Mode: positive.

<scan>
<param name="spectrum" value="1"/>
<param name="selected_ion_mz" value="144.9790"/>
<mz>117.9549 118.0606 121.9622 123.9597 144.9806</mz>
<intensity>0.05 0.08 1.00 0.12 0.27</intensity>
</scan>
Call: Reads as inorganic or metal-containing ion. Estimated probability 0.80. Observed at 8.2 min.

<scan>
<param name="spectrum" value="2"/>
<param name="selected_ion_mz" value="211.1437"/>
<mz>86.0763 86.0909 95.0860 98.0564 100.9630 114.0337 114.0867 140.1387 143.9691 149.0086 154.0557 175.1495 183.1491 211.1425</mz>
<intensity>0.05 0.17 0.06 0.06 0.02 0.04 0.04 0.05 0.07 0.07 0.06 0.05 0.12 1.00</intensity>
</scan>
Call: Best ion formula, uncertain: C11H19N2O2+. Observed at 6.0 min.

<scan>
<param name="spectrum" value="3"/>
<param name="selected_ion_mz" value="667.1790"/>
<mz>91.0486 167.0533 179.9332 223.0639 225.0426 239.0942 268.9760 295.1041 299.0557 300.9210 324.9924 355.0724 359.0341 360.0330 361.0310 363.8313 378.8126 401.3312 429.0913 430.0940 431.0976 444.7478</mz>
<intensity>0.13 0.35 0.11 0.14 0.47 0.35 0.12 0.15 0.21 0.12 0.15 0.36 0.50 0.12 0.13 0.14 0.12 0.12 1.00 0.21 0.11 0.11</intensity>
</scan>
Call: Reads as siloxane background ion. This scan alone may not settle the call. Estimated probability 0.93. Observed at 7.9 min.

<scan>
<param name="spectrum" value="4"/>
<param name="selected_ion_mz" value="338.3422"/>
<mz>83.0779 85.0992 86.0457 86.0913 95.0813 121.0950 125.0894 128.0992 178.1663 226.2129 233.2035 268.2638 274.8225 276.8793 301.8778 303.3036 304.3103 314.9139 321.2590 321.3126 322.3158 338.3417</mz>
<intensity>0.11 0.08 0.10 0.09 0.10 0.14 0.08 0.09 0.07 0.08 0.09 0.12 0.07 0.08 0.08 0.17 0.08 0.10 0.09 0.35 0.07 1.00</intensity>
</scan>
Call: Best ion formula, uncertain: C22H44NO+. Observed at 7.7 min.

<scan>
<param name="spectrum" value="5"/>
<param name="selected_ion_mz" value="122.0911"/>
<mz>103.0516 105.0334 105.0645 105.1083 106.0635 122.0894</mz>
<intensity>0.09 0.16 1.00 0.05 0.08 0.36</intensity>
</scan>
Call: Mass differences fit NH3 to 105.0645. No confident formula. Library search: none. Observed at 7.1 min.

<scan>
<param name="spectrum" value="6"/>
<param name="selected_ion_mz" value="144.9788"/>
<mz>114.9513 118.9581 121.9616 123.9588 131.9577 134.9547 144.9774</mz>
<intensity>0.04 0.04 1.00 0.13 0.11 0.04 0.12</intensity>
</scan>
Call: Reads as inorganic or metal-containing ion. This scan alone may not settle the call. Estimated probability 0.61. Observed at 8.2 min.

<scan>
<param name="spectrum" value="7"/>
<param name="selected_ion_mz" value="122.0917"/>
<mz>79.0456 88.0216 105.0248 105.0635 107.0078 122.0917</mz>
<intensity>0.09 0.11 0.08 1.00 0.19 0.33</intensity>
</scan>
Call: Best ion formula, uncertain: C3H12N3O2+. This scan alone may not settle the call. Observed at 7.1 min.

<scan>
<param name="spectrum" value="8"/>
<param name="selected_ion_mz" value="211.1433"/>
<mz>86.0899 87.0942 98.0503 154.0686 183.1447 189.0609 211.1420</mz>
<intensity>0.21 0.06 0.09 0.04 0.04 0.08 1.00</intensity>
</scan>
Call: Best ion formula, uncertain: C11H19N2O2+. This scan alone may not settle the call. Observed at 6.1 min.

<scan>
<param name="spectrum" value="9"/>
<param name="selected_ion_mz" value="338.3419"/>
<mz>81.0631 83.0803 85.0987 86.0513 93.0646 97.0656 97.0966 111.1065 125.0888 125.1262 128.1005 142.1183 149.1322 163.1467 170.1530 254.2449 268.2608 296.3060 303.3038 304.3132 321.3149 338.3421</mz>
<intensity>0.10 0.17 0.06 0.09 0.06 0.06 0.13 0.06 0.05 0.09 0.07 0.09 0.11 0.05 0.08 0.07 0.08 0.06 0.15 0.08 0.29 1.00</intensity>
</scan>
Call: Likely formula C22H43NO ([M+H]+, ion C22H44NO+). Observed at 7.8 min.

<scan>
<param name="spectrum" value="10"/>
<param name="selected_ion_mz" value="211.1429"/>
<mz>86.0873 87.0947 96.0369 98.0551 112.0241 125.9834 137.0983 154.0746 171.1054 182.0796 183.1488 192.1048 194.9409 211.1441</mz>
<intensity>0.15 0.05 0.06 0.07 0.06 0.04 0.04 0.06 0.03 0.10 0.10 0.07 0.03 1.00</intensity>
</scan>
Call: Best ion formula, uncertain: C11H19N2O2+. This scan alone may not settle the call. Observed at 6.0 min.

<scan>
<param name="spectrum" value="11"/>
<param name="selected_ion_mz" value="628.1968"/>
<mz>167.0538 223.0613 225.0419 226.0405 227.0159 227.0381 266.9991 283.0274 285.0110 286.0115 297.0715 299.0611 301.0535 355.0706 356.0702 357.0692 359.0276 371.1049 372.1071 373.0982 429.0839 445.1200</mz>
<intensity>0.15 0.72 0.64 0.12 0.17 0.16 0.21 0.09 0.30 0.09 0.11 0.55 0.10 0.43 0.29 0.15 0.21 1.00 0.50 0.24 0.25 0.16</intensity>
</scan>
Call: Reads as siloxane background ion. This scan alone may not settle the call. Estimated probability 0.93. Observed at 7.4 min.

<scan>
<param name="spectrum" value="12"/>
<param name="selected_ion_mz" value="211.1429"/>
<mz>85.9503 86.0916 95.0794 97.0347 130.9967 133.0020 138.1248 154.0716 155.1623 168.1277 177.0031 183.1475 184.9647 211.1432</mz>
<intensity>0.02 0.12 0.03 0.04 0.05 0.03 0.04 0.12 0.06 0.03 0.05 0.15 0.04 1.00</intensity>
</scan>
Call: Best ion formula, uncertain: C11H19N2O2+. Observed at 6.0 min.

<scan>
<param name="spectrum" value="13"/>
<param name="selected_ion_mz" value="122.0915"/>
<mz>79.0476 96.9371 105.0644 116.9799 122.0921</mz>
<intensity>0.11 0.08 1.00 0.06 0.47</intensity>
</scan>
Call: Best ion formula, uncertain: C3H12N3O2+. This scan alone may not settle the call. Estimated probability 0.80. Observed at 6.4 min.
Peak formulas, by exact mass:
  105.0644: C3H9N2O2+ loss of NH3
  122.0921: precursor

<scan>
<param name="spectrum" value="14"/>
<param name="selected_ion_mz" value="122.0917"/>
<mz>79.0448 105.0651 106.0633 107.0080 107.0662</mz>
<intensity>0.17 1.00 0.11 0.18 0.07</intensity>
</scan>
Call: Best ion formula, uncertain: C3H12N3O2+. This scan alone may not settle the call. Estimated probability 0.80. Observed at 6.7 min.
Peak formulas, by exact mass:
  105.0651: C3H9N2O2+ loss of NH3

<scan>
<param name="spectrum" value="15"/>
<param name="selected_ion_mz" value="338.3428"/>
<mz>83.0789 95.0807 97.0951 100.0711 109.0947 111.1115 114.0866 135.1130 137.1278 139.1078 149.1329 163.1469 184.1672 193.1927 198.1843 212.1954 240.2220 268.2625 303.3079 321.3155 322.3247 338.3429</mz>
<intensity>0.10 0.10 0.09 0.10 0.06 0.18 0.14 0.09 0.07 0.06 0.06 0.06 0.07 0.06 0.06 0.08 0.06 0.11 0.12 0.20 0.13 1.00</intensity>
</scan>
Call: Probably FA 22:1 amide, C22H43NO, as [M+H]+. Observed at 7.8 min.

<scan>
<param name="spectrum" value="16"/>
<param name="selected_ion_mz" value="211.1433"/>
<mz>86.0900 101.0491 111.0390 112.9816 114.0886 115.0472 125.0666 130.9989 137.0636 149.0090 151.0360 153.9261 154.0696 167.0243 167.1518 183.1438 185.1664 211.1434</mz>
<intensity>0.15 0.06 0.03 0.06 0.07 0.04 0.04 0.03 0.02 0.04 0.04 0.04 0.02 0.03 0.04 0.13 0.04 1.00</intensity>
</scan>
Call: Best ion formula, uncertain: C11H19N2O2+. Observed at 6.1 min.

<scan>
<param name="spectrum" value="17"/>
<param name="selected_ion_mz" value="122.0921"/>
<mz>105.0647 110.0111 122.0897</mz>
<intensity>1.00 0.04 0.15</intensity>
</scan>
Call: Best ion formula, uncertain: C3H12N3O2+. This scan alone may not settle the call. Estimated probability 0.78. Observed at 7.3 min.
Peak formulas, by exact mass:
  105.0647: C3H9N2O2+ loss of NH3

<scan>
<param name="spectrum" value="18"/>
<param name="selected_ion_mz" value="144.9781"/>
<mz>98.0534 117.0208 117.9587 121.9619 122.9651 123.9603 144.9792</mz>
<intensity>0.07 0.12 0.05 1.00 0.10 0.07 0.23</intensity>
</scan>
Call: Reads as inorganic or metal-containing ion. This scan alone may not settle the call. Estimated probability 0.73. Observed at 8.2 min.

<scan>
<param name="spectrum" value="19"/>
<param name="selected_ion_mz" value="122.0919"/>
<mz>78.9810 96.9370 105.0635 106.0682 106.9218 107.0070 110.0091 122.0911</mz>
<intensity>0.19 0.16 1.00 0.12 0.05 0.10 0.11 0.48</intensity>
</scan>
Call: Best ion formula, uncertain: C3H12N3O2+. This scan alone may not settle the call. Observed at 6.6 min.

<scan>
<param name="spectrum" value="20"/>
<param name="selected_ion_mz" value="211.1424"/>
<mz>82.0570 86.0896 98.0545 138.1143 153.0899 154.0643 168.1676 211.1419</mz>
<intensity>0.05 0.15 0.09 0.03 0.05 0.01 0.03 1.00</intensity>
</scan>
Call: Best ion formula, uncertain: C11H19N2O2+. This scan alone may not settle the call. Observed at 7.1 min.

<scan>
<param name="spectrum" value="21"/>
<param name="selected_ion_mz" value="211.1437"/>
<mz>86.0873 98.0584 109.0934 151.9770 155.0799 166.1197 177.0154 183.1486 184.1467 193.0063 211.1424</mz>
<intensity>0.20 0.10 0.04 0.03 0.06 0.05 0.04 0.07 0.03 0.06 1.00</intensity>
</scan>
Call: Likely formula C11H18N2O2 ([M+H]+, ion C11H19N2O2+). Observed at 6.0 min.

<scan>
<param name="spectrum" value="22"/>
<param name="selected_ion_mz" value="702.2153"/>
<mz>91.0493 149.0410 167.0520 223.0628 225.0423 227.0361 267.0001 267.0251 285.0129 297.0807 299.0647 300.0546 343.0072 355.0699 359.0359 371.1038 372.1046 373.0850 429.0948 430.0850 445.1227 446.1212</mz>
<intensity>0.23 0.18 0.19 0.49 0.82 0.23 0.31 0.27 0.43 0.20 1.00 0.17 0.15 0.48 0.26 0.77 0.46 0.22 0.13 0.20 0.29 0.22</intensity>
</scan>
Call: Reads as siloxane background ion. Estimated probability 0.95. Observed at 7.9 min.

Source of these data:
Organism listed for the study: Homo sapiens
Mass spectrometer: maXis
Setting: aerobic
Strain: Helicobacter pylori 83
Extract: SPE, 100% methanol elution
Medium: tryptic soy broth
Material: culture supernatant
Method: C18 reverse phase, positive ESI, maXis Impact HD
Study: HMP cultures full set
Tags: bacteria, cultures, gut
MassIVE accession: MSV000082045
